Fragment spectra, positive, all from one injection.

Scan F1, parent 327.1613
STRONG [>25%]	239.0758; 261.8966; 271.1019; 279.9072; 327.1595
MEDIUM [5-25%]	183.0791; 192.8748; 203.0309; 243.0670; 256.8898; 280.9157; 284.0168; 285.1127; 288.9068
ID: Ion formula probably C20H23O4+. This scan alone may not settle the call. Some main peaks are unassigned, so the spectrum may be mixed. RT 11.4 min.

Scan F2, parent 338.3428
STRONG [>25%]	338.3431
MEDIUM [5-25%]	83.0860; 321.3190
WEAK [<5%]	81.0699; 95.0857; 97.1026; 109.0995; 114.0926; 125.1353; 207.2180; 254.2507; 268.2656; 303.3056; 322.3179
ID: Ion formula probably C22H44NO+. RT 11.4 min.

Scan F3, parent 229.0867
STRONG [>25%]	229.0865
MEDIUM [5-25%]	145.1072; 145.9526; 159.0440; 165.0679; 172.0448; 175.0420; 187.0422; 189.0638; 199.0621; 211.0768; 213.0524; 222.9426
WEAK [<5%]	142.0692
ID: Ion formula probably C14H13O3+. RT 11.4 min.

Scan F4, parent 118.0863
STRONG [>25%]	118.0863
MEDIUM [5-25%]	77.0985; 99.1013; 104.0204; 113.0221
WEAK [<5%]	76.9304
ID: Ion formula probably C5H12NO2+. RT 11.4 min.

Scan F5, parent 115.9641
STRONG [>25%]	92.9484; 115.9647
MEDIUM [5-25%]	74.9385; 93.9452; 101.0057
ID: Likely inorganic or metal-containing ion. This scan alone may not settle the call. Confidence 0.78. RT 11.5 min.

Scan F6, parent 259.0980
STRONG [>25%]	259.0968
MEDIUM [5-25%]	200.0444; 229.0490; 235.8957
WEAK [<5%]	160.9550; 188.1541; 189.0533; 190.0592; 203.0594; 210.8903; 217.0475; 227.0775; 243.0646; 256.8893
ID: Composition C15H15O4+; not identified further. This scan alone may not settle the call. RT 11.6 min.

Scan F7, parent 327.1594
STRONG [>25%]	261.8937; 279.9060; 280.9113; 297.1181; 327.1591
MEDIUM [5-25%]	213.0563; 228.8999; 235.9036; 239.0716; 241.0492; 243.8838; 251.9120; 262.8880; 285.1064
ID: Ion formula probably C20H23O4+. Some main peaks are unassigned, so the spectrum may be mixed. RT 11.9 min.

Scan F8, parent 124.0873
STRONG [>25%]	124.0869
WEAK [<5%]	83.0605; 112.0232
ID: Composition C6H10N3+; not identified further. This scan alone may not settle the call. Confidence 0.98. RT 12.0 min.
Fragment ions: 83.0605 C4H7N2+ loss of C2H3N; 124.0869 C6H10N3+ precursor

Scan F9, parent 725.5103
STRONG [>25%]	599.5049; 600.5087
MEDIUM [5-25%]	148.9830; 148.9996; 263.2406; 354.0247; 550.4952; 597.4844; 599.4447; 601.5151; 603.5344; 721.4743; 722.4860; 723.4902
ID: C41H74O8P+; most likely C41H73O8P as [M+H]+. No structure assigned. Likely class: Glycerophospholipids. Confidence 0.90. RT 12.0 min.
Fragment ions: 148.9996 C4H6O4P+; 599.4447 C34H64O6P+; 599.5049 C39H67O4+; 603.5344 C39H71O4+
Candidates for C41H73O8P [M+H]+, with the chance of each: 0.30 CCCCCC=CCC=CCCCCCCCC(=O)OCC(COP(=O)(O)OCC)OC(=O)CCCCCCCC=CCC=CCCCCC; 0.13 CCCC=CCC=CCCCCCCCC(=O)OCC(COP(=O)(O)OCC)OC(=O)CCCCCCCCCC=CCC=CCCCCC; 0.09 CCCCC=CCC=CCCCCCCCC(=O)OCC(COP(=O)(O)OCC)OC(=O)CCCCCCCC=CCC=CCCCCCC; 0.06 CCCCC=CCCCCCCCC(=O)OCC(COP(=O)(O)OCC)OC(=O)CCCCCCCCC=CCC=CCC=CCCCCC; 0.42 something else

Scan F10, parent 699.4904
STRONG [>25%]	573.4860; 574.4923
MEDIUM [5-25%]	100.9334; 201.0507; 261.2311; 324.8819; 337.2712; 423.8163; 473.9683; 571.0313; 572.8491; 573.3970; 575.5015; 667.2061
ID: [M+H]+ of C39H71O8P; a weak lead is CCC=CCC=CCC=CCCCCCCCC(=O)OC(COC(=O)CCCCCCCCCCCCCCC)COP(=O)(O)OCC or something close to it. This scan alone may not settle the call. Confidence 0.67. RT 12.0 min.
Fragment ions: 201.0507 C5H14O6P+; 337.2712 C21H37O3+; 573.4860 C37H65O4+; 575.5015 C37H67O4+
Candidates for C39H71O8P [M+H]+, with the chance of each: 0.22 CCC=CCC=CCC=CCCCCCCCC(=O)OC(COC(=O)CCCCCCCCCCCCCCC)COP(=O)(O)OCC; 0.10 CCCCC=CCC=CCCCCCCCC(=O)OC(COC(=O)CCCCCCCC=CCCCCCCC)COP(=O)(O)OCC; 0.03 CCCC=CCC=CCCCCCCCC(=O)OC(COC(=O)CCCCCCCC=CCCCCCCCC)COP(=O)(O)OCC; 0.03 CCC=CCC=CCC=CCCCCCCCCCC(=O)OC(COC(=O)CCCCCCCCCCCCC)COP(=O)(O)OCC; 0.62 something else

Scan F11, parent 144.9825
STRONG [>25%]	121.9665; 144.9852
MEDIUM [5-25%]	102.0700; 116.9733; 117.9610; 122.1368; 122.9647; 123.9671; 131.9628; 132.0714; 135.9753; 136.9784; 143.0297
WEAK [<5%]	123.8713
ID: Likely inorganic or metal-containing ion. Confidence 0.80. RT 12.1 min.

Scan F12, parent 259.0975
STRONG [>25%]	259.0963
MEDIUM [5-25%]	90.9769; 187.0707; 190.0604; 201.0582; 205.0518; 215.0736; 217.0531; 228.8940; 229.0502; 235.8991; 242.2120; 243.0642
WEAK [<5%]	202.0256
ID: Ion formula probably C15H15O4+. RT 12.2 min.

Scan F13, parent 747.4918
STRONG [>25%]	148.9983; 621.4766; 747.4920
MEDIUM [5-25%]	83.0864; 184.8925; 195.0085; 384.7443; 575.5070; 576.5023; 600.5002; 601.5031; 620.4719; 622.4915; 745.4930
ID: Ion formula probably C41H73NaO8P+. This scan alone may not settle the call. Confidence 0.67. RT 12.3 min.
Fragment ions: 83.0864 C6H11+; 575.5070 C37H67O4+; 747.4920 C41H73NaO8P+ precursor
Candidates for C41H73O8P [M+Na]+, with the chance of each: 0.24 CCCCCC=CCC=CCC=CCC=CCCCC(=O)OC(COC(=O)CCCCCCCCCCCCCCC)COP(=O)(O)OCC; 0.04 CCC=CCC=CCC=CCC=CCCC(=O)OC(COC(=O)CCCCCCCCCCCCCCCCCCC)COP(=O)(O)OCC; 0.72 something else

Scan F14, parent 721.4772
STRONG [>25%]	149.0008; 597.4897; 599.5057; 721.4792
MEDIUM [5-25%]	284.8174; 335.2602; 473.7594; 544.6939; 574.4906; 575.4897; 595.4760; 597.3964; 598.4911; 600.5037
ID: C39H71NaO8P+; most likely C39H71O8P as [M+Na]+. No structure assigned. Another ion of the same compound would help confirm this. Confidence 0.75. RT 12.3 min.
Fragment ions: 335.2602 C21H35O3+; 597.3964 C33H58O7P+; 597.4897 C37H66NaO4+; 599.5057 C37H68NaO4+

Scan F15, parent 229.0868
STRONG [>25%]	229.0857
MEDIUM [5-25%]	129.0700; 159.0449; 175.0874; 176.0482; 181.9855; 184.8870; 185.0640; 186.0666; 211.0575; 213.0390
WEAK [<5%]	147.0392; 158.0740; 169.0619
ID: Ion formula probably C14H13O3+. RT 12.3 min.

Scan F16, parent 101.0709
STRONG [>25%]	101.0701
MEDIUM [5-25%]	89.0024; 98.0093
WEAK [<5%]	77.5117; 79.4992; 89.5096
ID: Ion formula probably C4H9N2O+. This scan alone may not settle the call. RT 12.4 min.

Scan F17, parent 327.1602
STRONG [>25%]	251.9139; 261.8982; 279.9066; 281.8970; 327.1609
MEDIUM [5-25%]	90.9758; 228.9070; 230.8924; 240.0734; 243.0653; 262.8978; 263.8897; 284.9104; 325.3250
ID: Ion formula probably C20H23O4+. This scan alone may not settle the call. Some main peaks are unassigned, so the spectrum may be mixed. RT 12.5 min.

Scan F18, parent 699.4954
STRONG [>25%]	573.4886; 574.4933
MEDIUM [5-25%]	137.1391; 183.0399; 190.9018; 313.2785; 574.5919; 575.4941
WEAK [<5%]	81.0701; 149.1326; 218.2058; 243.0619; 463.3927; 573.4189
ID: [M+H]+ of C39H71O8P; probably CCC=CCC=CCC=CCCCCCCCC(=O)OC(COC(=O)CCCCCCCCCCCCCCC)COP(=O)(O)OCC or a near isomer. Confidence 0.75. RT 12.6 min.
Fragment ions: 81.0701 C6H9+; 149.1326 C11H17+; 183.0399 C5H12O5P+; 243.0619 C7H16O7P+; 463.3927 C26H56O4P+; 573.4886 C37H65O4+
Candidates for C39H71O8P [M+H]+, with the chance of each: 0.18 CCC=CCC=CCC=CCCCCCCCC(=O)OC(COC(=O)CCCCCCCCCCCCCCC)COP(=O)(O)OCC; 0.12 CCCCCC=CCC=CCCCCCCCC(=O)OC(COC(=O)CCCCCCCC=CCCCCCC)COP(=O)(O)OCC; 0.08 CCC=CCC=CCC=CCCCCCCCCCC(=O)OC(COC(=O)CCCCCCCCCCCCC)COP(=O)(O)OCC; 0.08 CCCCC=CCC=CCCCCCCCC(=O)OC(COC(=O)CCCCCCCC=CCCCCCCC)COP(=O)(O)OCC; 0.08 CCCC=CCC=CCCCCCCCC(=O)OC(COC(=O)CCCCCCCC=CCCCCCCCC)COP(=O)(O)OCC; 0.46 something else

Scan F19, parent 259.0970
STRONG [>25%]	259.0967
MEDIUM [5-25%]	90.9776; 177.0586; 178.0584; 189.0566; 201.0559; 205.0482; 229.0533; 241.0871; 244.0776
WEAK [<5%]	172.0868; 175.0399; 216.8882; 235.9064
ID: Ion formula probably C15H15O4+. RT 12.6 min.

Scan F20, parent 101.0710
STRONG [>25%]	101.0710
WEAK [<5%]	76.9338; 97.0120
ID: Ion formula probably C4H9N2O+. RT 12.7 min.

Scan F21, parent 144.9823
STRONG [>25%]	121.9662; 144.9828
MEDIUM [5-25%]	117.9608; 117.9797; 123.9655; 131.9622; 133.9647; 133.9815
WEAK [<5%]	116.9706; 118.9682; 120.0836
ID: Likely inorganic or metal-containing ion. Confidence 0.80. RT 12.7 min.

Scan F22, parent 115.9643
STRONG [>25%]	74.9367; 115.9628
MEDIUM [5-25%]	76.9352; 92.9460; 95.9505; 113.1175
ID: Likely inorganic or metal-containing ion. This scan alone may not settle the call. Confidence 0.78. RT 12.7 min.

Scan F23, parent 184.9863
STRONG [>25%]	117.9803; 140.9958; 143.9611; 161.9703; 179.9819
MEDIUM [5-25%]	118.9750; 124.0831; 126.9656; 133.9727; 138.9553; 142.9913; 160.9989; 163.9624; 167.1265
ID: Likely inorganic or metal-containing ion. Confidence 0.80. RT 12.7 min.

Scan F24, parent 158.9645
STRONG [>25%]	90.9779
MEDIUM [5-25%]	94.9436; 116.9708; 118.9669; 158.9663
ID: Likely inorganic or metal-containing ion. This scan alone may not settle the call. Confidence 0.75. RT 12.8 min.

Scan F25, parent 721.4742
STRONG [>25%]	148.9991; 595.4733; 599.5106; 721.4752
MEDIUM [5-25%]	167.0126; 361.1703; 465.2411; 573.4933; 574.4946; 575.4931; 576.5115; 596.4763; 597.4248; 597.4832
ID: [M+Na]+ of C39H71O8P; probably CCC=CCC=CCC=CCCCCCCCC(=O)OC(COC(=O)CCCCCCCCCCCCCCC)COP(=O)(O)OCC or a near isomer. This scan alone may not settle the call. Confidence 0.86. RT 12.9 min.
Fragment ions: 597.4832 C37H66NaO4+; 721.4752 C39H71NaO8P+ precursor
Candidates for C39H71O8P [M+Na]+, with the chance of each: 0.36 CCC=CCC=CCC=CCCCCCCCC(=O)OC(COC(=O)CCCCCCCCCCCCCCC)COP(=O)(O)OCC; 0.03 CCCC=CCC=CCCCCCCCC(=O)OC(COC(=O)CCCCCCCC=CCCCCCCCC)COP(=O)(O)OCC; 0.03 CCC=CCC=CCC=CCCCCCCCCCC(=O)OC(COC(=O)CCCCCCCCCCCCC)COP(=O)(O)OCC; 0.58 something else

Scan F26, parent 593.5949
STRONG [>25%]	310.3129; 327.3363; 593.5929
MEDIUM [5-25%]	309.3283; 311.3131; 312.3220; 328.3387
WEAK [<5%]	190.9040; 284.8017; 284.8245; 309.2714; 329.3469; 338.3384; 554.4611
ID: [M+H]+ of C38H76N2O2; a weak lead is CCCCCCCCCCCCCCCCCC(=O)NCCNC(=O)CCCCCCCCCCCCCCCCC or something close to it. This scan alone may not settle the call. Confidence 0.59. RT 12.9 min.
Fragment ions: 309.3283 C20H41N2+; 310.3129 C20H40NO+; 327.3363 C20H43N2O+; 593.5929 C38H77N2O2+ precursor
Candidates for C38H76N2O2 [M+H]+, with the chance of each: 0.59 CCCCCCCCCCCCCCCCCC(=O)NCCNC(=O)CCCCCCCCCCCCCCCCC; 0.04 N-(2-aminoethyl)-N-octadecanoyloctadecanamide, CCCCCCCCCCCCCCCCCC(=O)N(CCN)C(=O)CCCCCCCCCCCCCCCCC; 0.37 something else

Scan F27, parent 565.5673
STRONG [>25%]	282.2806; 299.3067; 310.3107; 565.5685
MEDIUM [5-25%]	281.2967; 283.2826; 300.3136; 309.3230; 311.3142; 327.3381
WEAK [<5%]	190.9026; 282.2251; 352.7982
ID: [M+H]+ of C36H72N2O2; probably N-[2-(hexadecanoylamino)ethyl]octadecanamide, CCCCCCCCCCCCCCCCCC(=O)NCCNC(=O)CCCCCCCCCCCCCCC or a near isomer. Confidence 0.72. RT 13.0 min.
Fragment ions: 281.2967 C18H37N2+; 282.2806 C18H36NO+; 299.3067 C18H39N2O+; 310.3107 C20H40NO+; 327.3381 C20H43N2O+; 565.5685 C36H73N2O2+ precursor
Candidates for C36H72N2O2 [M+H]+, with the chance of each: 0.72 N-[2-(hexadecanoylamino)ethyl]octadecanamide, CCCCCCCCCCCCCCCCCC(=O)NCCNC(=O)CCCCCCCCCCCCCCC; 0.28 something else

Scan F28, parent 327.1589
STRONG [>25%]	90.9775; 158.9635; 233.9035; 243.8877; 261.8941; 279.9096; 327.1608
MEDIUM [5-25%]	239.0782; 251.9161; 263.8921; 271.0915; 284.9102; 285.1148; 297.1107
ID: Ion formula probably C20H23O4+. This scan alone may not settle the call. Some main peaks are unassigned, so the spectrum may be mixed. RT 13.1 min.

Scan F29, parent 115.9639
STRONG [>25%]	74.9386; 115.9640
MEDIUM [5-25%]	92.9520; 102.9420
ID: Likely inorganic or metal-containing ion. Confidence 0.80. RT 13.1 min.

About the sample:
Organism: Citrus sinensis
Acquired on: maXis 4G
Preparation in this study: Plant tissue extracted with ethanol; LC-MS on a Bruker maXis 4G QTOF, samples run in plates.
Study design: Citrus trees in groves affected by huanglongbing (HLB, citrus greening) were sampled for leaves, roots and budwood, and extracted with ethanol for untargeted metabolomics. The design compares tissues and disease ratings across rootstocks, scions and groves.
Hlb disease rating: 1.5
Strain: Hamlin
Material: Roots
Genotype: rootstock: Swingle
Health: Survivor
Dataset: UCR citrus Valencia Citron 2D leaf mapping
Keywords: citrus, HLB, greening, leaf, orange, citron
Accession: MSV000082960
